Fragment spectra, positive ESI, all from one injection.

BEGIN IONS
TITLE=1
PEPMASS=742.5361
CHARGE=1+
67.0542 11 C5H7+
69.0698 8 C5H9+
81.0697 13 C6H9+
83.0853 7 C6H11+
93.0697 5 C7H9+
95.0853 14 C7H11+
97.1010 4 C7H13+
109.1010 7 C8H13+
121.1009 4 C9H13+
135.1166 4
306.2783 100 C20H36NO+
307.2816 30
308.2938 61 C20H38NO+
309.2974 7
337.2726 10 C21H37O3+
339.2882 16 C21H39O3+
601.5172 28 C39H69O4+
602.5206 8
END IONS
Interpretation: Tentatively LNAPE 18:1/N-18:2, CCCCCC=CCC=CCCCCCCCC(=O)NCCOP(=O)(O)OCC(O)COC(=O)CCCCCCCC=CCCCCCCCC or a related isomer (C41H76NO8P, [M+H]+). It comes off at 9.3 min.
Structure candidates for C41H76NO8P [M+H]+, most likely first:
- LNAPE 18:1/N-18:2, CCCCCC=CCC=CCCCCCCCC(=O)NCCOP(=O)(O)OCC(O)COC(=O)CCCCCCCC=CCCCCCCCC 0.56
- none of these 0.44

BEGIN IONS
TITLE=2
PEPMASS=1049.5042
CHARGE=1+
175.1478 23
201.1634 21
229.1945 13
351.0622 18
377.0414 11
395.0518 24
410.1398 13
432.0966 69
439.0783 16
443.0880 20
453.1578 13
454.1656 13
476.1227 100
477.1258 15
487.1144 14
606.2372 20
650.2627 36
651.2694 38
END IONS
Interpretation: Not annotated. It comes off at 9.3 min.

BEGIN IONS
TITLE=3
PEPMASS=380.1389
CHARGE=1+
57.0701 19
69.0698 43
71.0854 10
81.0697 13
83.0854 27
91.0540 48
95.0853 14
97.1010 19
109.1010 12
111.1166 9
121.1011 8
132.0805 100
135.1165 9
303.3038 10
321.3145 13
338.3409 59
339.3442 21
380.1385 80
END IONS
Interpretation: [M+H]+ of C24H17N3O2, probably Benzomalvin B, CN1C(=O)c2ccccc2-n2c(nc3ccccc3c2=O)C1=Cc1ccccc1. It comes off at 9.3 min.

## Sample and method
Source: Alternaria
MS platform: Q Exactive
Study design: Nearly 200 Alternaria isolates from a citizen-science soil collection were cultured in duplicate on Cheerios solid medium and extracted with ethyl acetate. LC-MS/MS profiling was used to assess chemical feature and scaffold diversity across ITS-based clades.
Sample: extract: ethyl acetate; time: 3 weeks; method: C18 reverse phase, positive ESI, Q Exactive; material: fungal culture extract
Data set: Chemical and Genetic Fungal Diversity
Accession: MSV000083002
